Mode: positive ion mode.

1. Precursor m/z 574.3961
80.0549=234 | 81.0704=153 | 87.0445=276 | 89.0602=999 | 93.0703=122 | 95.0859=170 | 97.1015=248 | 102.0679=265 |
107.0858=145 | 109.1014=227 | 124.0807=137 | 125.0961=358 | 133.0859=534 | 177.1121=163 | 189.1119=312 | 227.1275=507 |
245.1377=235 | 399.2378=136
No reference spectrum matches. Tentative formulas, best first: C30H56NO9+, score 0.23. Fragments with one fitting formula: 133.0859 C6H13O3+, 109.1014 C8H13+, 107.0858 C8H11+, 97.1015 C7H13+, 95.0859 C7H11+, 93.0703 C7H9+, 89.0602 C4H9O2+, 87.0445 C4H7O2+, 81.0704 C6H9+. Possible markers: 133.0859 (polyethylene glycol unit), 89.0602 (polyethylene glycol unit). Eluted at 5.2 min.

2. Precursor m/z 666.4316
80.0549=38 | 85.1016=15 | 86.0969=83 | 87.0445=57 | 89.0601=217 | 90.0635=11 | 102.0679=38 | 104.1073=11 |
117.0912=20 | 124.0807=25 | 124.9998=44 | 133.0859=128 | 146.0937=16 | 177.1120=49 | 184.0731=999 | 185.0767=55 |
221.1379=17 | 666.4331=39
Tentatively the lipid PC 25:1;O2 (C33H64NO10P, [M+H]+). (p = 0.54). Eluted at 5.4 min.
Annotated peaks: 666.4331 C33H65NO10P+ precursor; 184.0731 C5H15NO4P+; 177.1120 C8H17O4+; 133.0859 C6H13O3+; 124.9998 C2H6O4P+; 89.0601 C4H9O2+; 87.0445 C4H7O2+; 86.0969 C5H12N+

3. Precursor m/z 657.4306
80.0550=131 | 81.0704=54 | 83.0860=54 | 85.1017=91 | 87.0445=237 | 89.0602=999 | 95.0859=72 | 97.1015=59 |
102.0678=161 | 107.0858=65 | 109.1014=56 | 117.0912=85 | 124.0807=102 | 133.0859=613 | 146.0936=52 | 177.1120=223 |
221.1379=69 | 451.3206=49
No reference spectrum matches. Tentative formulas, best first: C34H61N2O10+, score 0.25. Fragments with one fitting formula: 133.0859 C6H13O3+, 117.0912 C6H13O2+, 109.1014 C8H13+, 107.0858 C8H11+, 97.1015 C7H13+, 95.0859 C7H11+, 89.0602 C4H9O2+, 87.0445 C4H7O2+, 85.1017 C6H13+, 83.0860 C6H11+, 81.0704 C6H9+. Possible markers: 133.0859 (polyethylene glycol unit), 89.0602 (polyethylene glycol unit). Eluted at 5.4 min.

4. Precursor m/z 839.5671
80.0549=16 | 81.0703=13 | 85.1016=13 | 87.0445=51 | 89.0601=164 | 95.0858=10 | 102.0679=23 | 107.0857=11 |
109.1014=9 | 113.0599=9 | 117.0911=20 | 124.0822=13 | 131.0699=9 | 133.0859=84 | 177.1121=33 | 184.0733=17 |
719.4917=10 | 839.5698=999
Likely formula C41H84O15 ([M+Na]+, ion C41H84NaO15+). This ion alone may not settle the call. (p = 0.72). Eluted at 5.5 min.
Annotated peaks: 839.5698 C41H84NaO15+ precursor; 184.0733 C9H12O4+•; 177.1121 C8H17O4+; 133.0859 C6H13O3+; 131.0699 C6H11O3+; 117.0911 C6H13O2+; 113.0599 C6H9O2+; 109.1014 C8H13+; 107.0857 C8H11+; 95.0858 C7H11+; 89.0601 C4H9O2+; 87.0445 C4H7O2+; 85.1016 C6H13+; 81.0703 C6H9+

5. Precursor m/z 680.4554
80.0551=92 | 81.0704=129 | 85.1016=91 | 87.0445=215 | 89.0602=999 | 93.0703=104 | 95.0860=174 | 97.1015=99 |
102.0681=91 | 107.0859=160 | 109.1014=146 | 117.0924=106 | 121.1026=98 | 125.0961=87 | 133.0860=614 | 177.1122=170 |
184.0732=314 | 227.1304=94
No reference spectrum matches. No formula scored well. Fragments with one fitting formula: 133.0860 C6H13O3+, 109.1014 C8H13+, 107.0859 C8H11+, 97.1015 C7H13+, 95.0860 C7H11+, 93.0703 C7H9+, 89.0602 C4H9O2+, 87.0445 C4H7O2+, 85.1016 C6H13+, 81.0704 C6H9+. Possible markers: 133.0860 (polyethylene glycol unit), 89.0602 (polyethylene glycol unit). Eluted at 5.6 min.

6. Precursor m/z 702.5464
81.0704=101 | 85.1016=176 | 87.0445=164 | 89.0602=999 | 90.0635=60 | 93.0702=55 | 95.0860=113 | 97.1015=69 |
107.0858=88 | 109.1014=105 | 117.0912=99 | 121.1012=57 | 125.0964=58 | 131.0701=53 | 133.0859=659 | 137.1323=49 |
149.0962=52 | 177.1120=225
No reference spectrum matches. No formula scored well. Fragments with one fitting formula: 149.0962 C10H13O+, 133.0859 C6H13O3+, 131.0701 C6H11O3+, 117.0912 C6H13O2+, 109.1014 C8H13+, 107.0858 C8H11+, 97.1015 C7H13+, 95.0860 C7H11+, 93.0702 C7H9+, 89.0602 C4H9O2+, 87.0445 C4H7O2+, 85.1016 C6H13+, 81.0704 C6H9+. Possible markers: 133.0859 (polyethylene glycol unit), 89.0602 (polyethylene glycol unit). Eluted at 5.7 min.

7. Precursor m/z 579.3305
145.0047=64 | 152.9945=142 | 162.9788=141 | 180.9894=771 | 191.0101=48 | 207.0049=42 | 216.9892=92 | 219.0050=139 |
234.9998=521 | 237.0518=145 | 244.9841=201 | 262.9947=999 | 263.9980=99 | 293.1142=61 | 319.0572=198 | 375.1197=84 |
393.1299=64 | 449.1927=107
Ion formula probably C28H52O10P+. (p = 0.67). Eluted at 5.7 min.
Annotated peaks: 449.1927 C20H34O9P+ (loss of C8H18O); 393.1299 C16H26O9P+ (loss of C12H26O); 293.1142 C12H22O6P+; 262.9947 C8H8O8P+; 244.9841 C8H6O7P+; 237.0518 C8H14O6P+; 234.9998 C7H8O7P+; 219.0050 C7H8O6P+; 216.9892 C7H6O6P+; 207.0049 C6H8O6P+; 191.0101 C6H8O5P+; 180.9894 C4H6O6P+; 162.9788 C4H4O5P+; 152.9945 C3H6O5P+; 145.0047 C5H6O3P+

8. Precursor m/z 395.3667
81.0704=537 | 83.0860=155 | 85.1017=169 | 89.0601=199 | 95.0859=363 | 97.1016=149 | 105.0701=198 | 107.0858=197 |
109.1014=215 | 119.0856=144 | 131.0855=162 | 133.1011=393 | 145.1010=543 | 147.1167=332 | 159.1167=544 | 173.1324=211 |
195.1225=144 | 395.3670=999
Ion formula probably C29H47+. (p = 0.88). Eluted at 5.8 min.
Annotated peaks: 395.3670 C29H47+ precursor; 173.1324 C13H17+; 159.1167 C12H15+; 147.1167 C11H15+; 145.1010 C11H13+; 133.1011 C10H13+; 131.0855 C10H11+; 119.0856 C9H11+; 109.1014 C8H13+; 107.0858 C8H11+; 105.0701 C8H9+; 97.1016 C7H13+; 95.0859 C7H11+; 85.1017 C6H13+; 83.0860 C6H11+; 81.0704 C6H9+
Ranked candidates: 19% Ikshusterol, CCC(CCC(C)C1CCC2C3C(O)C=C4CC(O)CCC4(C)C3CCC12C)C(C)C as [M+H-2H2O]+; 4% Stigmast-4-ene-3,6-diol, CCC(CCC(C)C1CCC2C3CC(O)C4=CC(O)CCC4(C)C3CCC12C)C(C)C as [M+H-2H2O]+; 4% CCC(CCC(C)C1CCC2C3C=CC4=CC=CCC4(C)C3CCC12C)C(C)C as [M+H]+; 73% other

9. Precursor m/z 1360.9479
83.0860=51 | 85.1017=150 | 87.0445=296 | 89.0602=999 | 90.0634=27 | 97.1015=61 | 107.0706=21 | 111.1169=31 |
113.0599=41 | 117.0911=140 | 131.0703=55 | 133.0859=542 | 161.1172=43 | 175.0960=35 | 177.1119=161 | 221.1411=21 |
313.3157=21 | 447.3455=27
Likely formula C66H134O26 ([M+NH4]+, ion C66H138NO26+). (p = 0.73). Eluted at 5.9 min.
Annotated peaks: 177.1119 C8H17O4+; 161.1172 C8H17O3+; 133.0859 C6H13O3+; 131.0703 C6H11O3+; 117.0911 C6H13O2+; 113.0599 C6H9O2+; 97.1015 C7H13+; 89.0602 C4H9O2+; 87.0445 C4H7O2+; 85.1017 C6H13+; 83.0860 C6H11+
Ranked candidates for C66H134O26 [M+NH4]+: 48% CCCCCCCCCCCCCCCCOCCOCCOCCOCCOCCOCCOCCOCCOCCOCCOCCOCCOCCOCCOCCOCCOCCOCCOCCOCCOCCOCCOCCOCCOCCO; 52% other

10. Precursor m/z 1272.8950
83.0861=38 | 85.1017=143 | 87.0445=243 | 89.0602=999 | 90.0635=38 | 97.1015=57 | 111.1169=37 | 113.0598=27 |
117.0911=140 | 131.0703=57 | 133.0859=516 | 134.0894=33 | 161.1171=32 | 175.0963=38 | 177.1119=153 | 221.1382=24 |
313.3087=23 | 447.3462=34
Tentatively CCCCCCCCCCCCCCCCOCCOCCOCCOCCOCCOCCOCCOCCOCCOCCOCCOCCOCCOCCOCCOCCOCCOCCOCCOCCOCCOCCOCCO or a related isomer (C62H126O24, [M+NH4]+). (p = 0.51). Eluted at 5.9 min.
Annotated peaks: 177.1119 C8H17O4+; 133.0859 C6H13O3+; 131.0703 C6H11O3+; 117.0911 C6H13O2+; 97.1015 C7H13+; 89.0602 C4H9O2+; 87.0445 C4H7O2+; 85.1017 C6H13+
Ranked candidates for C62H126O24 [M+NH4]+: 34% CCCCCCCCCCCCCCCCOCCOCCOCCOCCOCCOCCOCCOCCOCCOCCOCCOCCOCCOCCOCCOCCOCCOCCOCCOCCOCCOCCOCCO; 66% other

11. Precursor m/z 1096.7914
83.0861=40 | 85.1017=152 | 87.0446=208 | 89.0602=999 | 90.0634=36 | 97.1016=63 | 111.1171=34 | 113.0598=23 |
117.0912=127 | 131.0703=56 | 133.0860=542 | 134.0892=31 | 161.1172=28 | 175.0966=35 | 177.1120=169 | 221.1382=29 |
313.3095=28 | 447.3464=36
Tentatively CCCCCCCCCCCCCCCCOCCOCCOCCOCCOCCOCCOCCOCCOCCOCCOCCOCCOCCOCCOCCOCCOCCOCCOCCO or a related isomer (C54H110O20, [M+NH4]+). (p = 0.51). Eluted at 5.9 min.
Annotated peaks: 177.1120 C8H17O4+; 133.0860 C6H13O3+; 131.0703 C6H11O3+; 117.0912 C6H13O2+; 97.1016 C7H13+; 89.0602 C4H9O2+; 87.0446 C4H7O2+; 85.1017 C6H13+; 83.0861 C6H11+
Ranked candidates for C54H110O20 [M+NH4]+: 36% CCCCCCCCCCCCCCCCOCCOCCOCCOCCOCCOCCOCCOCCOCCOCCOCCOCCOCCOCCOCCOCCOCCOCCOCCO; 64% other

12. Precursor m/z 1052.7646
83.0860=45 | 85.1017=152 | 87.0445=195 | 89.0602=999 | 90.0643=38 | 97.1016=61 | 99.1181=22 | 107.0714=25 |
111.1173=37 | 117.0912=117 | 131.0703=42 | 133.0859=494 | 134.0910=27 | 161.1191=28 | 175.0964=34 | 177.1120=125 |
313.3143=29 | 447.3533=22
Tentatively CCCCCCCCCCCCCCCCOCCOCCOCCOCCOCCOCCOCCOCCOCCOCCOCCOCCOCCOCCOCCOCCOCCOCCO or a related isomer (C52H106O19, [M+NH4]+). (p = 0.68). Eluted at 5.9 min.
Annotated peaks: 177.1120 C8H17O4+; 133.0859 C6H13O3+; 131.0703 C6H11O3+; 117.0912 C6H13O2+; 97.1016 C7H13+; 89.0602 C4H9O2+; 87.0445 C4H7O2+; 85.1017 C6H13+; 83.0860 C6H11+
Ranked candidates for C52H106O19 [M+NH4]+: 68% CCCCCCCCCCCCCCCCOCCOCCOCCOCCOCCOCCOCCOCCOCCOCCOCCOCCOCCOCCOCCOCCOCCOCCO; 32% other

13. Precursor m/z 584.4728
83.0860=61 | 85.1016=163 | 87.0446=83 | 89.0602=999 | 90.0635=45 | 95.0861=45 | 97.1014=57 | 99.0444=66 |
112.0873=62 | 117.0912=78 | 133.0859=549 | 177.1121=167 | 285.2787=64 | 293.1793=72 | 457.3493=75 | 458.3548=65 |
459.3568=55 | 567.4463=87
Tentatively CCCCCCCCCCCCCCOCCOCCOCCOCCOCCOCCOCCOCCO or a related isomer (C30H62O9, [M+NH4]+). (p = 0.62). Eluted at 6.1 min.
Annotated peaks: 567.4463 C30H63O9+ (loss of NH3); 285.2787 C18H37O2+; 177.1121 C8H17O4+; 133.0859 C6H13O3+; 117.0912 C6H13O2+; 99.0444 C5H7O2+; 97.1014 C7H13+; 95.0861 C7H11+; 89.0602 C4H9O2+; 87.0446 C4H7O2+; 85.1016 C6H13+; 83.0860 C6H11+
Ranked candidates for C30H62O9 [M+NH4]+: 62% CCCCCCCCCCCCCCOCCOCCOCCOCCOCCOCCOCCOCCO; 38% other

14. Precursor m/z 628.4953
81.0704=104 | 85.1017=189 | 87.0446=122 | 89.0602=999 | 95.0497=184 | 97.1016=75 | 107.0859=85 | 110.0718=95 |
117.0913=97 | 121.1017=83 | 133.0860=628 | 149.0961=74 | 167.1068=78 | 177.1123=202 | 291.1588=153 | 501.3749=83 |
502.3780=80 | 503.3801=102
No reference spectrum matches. No formula scored well. Fragments with one fitting formula: 149.0961 C10H13O+, 133.0860 C6H13O3+, 117.0913 C6H13O2+, 107.0859 C8H11+, 97.1016 C7H13+, 95.0497 C6H7O+, 89.0602 C4H9O2+, 87.0446 C4H7O2+, 85.1017 C6H13+, 81.0704 C6H9+. Possible markers: 133.0860 (polyethylene glycol unit), 89.0602 (polyethylene glycol unit). Eluted at 6.1 min.

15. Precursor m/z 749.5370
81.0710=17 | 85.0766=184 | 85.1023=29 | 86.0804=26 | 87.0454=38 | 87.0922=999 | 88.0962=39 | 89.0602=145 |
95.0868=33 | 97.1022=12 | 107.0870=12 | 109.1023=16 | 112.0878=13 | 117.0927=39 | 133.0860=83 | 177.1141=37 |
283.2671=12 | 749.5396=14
Ion formula probably C38H78NaO12+. This ion alone may not settle the call. Some main peaks are unassigned, so the spectrum may be mixed. Eluted at 6.1 min.

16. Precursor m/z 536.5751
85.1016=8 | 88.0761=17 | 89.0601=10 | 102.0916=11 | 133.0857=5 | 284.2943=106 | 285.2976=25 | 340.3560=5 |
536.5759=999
Tentatively N-octadecyloctadecanamide, CCCCCCCCCCCCCCCCCCNC(=O)CCCCCCCCCCCCCCCCC or a related isomer (C36H73NO, [M+H]+). (p = 0.50). Eluted at 6.3 min.
Annotated peaks: 536.5759 C36H74NO+ precursor; 340.3560 C22H46NO+ (loss of C14H28); 284.2943 C18H38NO+; 102.0916 C5H12NO+; 88.0761 C4H10NO+; 85.1016 C6H13+
Ranked candidates for C36H73NO [M+H]+: 50% N-octadecyloctadecanamide, CCCCCCCCCCCCCCCCCCNC(=O)CCCCCCCCCCCCCCCCC; 3% CCCCCCCCCCCCCCCCCCNC(=O)CCCCCCCCCCCCCCC(C)C (in silico); 47% other

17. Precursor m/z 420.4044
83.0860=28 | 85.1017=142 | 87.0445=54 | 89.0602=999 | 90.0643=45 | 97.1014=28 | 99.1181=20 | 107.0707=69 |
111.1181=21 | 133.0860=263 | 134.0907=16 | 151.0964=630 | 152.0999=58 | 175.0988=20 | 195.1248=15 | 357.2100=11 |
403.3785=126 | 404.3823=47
Tentatively 2-[2-(2-octadecoxyethoxy)ethoxy]ethanol, CCCCCCCCCCCCCCCCCCOCCOCCOCCO or a related isomer (C24H50O4, [M+NH4]+). (p = 0.66). Eluted at 6.3 min.
Annotated peaks: 403.3785 C24H51O4+ (loss of NH3); 151.0964 C6H15O4+; 107.0707 C4H11O3+; 87.0445 C4H7O2+; 85.1017 C6H13+
Ranked candidates for C24H50O4 [M+NH4]+: 66% 2-[2-(2-octadecoxyethoxy)ethoxy]ethanol, CCCCCCCCCCCCCCCCCCOCCOCCOCCO; 3% CC(C)CCCCCCCCCCCCCCCOCCOCCOCCO (in silico); 31% other

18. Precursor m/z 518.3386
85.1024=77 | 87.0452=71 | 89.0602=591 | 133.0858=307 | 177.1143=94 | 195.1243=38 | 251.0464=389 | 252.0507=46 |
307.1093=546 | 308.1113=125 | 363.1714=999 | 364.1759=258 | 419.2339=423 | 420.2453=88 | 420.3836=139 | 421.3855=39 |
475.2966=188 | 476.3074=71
Ion formula probably C30H49NO4P+. (p = 0.70). Eluted at 6.5 min.
Annotated peaks: 475.2966 C28H44O4P+ (loss of C2H5N); 419.2339 C24H36O4P+ (loss of C6H13N); 363.1714 C20H28O4P+ (loss of C10H21N); 307.1093 C16H20O4P+; 251.0464 C12H12O4P+

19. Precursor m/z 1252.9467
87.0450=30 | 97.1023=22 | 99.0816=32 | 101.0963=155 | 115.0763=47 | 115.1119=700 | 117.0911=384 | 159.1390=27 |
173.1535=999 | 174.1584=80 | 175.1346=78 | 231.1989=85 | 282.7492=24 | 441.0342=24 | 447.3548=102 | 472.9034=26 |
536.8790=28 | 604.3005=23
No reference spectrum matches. No formula scored well. Fragments with one fitting formula: 173.1535 C10H21O2+, 117.0911 C6H13O2+, 115.1119 C7H15O+, 101.0963 C6H13O+. Eluted at 6.8 min.

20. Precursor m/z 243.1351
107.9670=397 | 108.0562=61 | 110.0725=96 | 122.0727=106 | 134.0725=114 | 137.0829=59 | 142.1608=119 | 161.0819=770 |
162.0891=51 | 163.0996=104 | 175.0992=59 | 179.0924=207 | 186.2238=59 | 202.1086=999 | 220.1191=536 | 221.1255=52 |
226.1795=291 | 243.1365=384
Composition C12H15N6+; not identified further. This ion alone may not settle the call. Eluted at 7.2 min.

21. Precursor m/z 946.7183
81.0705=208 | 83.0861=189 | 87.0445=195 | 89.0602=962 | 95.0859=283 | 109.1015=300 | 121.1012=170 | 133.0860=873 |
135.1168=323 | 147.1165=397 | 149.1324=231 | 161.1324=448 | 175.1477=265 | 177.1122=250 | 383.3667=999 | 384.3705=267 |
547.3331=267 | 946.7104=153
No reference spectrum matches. No formula scored well. Fragments with one fitting formula: 161.1324 C12H17+, 149.1324 C11H17+, 147.1165 C11H15+, 135.1168 C10H15+, 133.0860 C6H13O3+, 109.1015 C8H13+, 95.0859 C7H11+, 89.0602 C4H9O2+, 87.0445 C4H7O2+, 83.0861 C6H11+, 81.0705 C6H9+. Possible markers: 133.0860 (polyethylene glycol unit), 89.0602 (polyethylene glycol unit). Eluted at 7.3 min.

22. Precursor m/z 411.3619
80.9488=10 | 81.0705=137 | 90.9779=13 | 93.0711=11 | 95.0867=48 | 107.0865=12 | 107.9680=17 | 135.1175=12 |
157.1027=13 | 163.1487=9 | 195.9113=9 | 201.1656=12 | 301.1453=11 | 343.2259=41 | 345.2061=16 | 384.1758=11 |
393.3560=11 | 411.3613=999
Ion formula probably C29H47O+. (p = 0.83). Eluted at 7.4 min.
Annotated peaks: 411.3613 C29H47O+ precursor; 163.1487 C12H19+; 135.1175 C10H15+; 107.0865 C8H11+; 81.0705 C6H9+
Ranked candidates for C29H46O [M+H]+: 13% Stigmasta-3,5-dien-7-one, CCC(CCC(C)C1CCC2C3C(=O)C=C4C=CCCC4(C)C3CCC12C)C(C)C; 5% CCC(C=CC(C)C1CCC2C3CC(=O)C45CC4CCC5(C)C3CCC12C)C(C)C; 5% C=C1C(=O)CC2CCC3(C)C4CCC5(C)C(C(C)CCCC(C)C)CCC5C4CC123; 5% Calysterol, CC(C)C1=C(CC(C)C2CCC3C4CC=C5CC(O)CCC5(C)C4CCC23C)C1C; 72% other

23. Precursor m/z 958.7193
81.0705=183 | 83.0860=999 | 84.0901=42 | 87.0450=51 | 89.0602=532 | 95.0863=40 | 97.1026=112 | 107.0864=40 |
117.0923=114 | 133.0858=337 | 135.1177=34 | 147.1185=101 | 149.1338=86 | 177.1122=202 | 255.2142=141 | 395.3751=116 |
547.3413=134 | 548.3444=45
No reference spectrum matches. No formula scored well. Fragments with one fitting formula: 133.0858 C6H13O3+, 89.0602 C4H9O2+, 83.0860 C6H11+, 81.0705 C6H9+. Possible markers: 133.0858 (polyethylene glycol unit), 89.0602 (polyethylene glycol unit). Eluted at 7.4 min.

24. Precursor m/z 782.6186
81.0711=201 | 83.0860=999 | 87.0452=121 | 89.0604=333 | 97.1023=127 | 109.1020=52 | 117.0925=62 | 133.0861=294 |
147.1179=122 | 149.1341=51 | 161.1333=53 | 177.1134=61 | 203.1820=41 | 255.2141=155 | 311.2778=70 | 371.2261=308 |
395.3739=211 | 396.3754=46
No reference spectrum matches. No formula scored well. Fragments with one fitting formula: 133.0861 C6H13O3+, 89.0604 C4H9O2+, 83.0860 C6H11+. Possible markers: 133.0861 (polyethylene glycol unit), 89.0604 (polyethylene glycol unit). Eluted at 7.5 min.

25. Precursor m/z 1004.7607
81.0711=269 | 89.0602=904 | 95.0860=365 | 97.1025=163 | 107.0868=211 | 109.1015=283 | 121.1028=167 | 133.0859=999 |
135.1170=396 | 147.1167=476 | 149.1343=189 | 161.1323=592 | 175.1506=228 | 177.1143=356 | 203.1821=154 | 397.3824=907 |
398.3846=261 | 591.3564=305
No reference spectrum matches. No formula scored well. Fragments with one fitting formula: 161.1323 C12H17+, 147.1167 C11H15+, 135.1170 C10H15+, 133.0859 C6H13O3+, 109.1015 C8H13+, 95.0860 C7H11+, 89.0602 C4H9O2+. Possible markers: 133.0859 (polyethylene glycol unit), 89.0602 (polyethylene glycol unit). Eluted at 7.6 min.

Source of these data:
Sample origin: Homo sapiens
Mass spectrometer: Q Exactive
Preparation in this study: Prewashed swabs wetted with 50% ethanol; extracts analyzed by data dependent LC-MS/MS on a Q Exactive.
Sample metadata: material: skin and surface swab; extract: 50% ethanol swab
Dataset: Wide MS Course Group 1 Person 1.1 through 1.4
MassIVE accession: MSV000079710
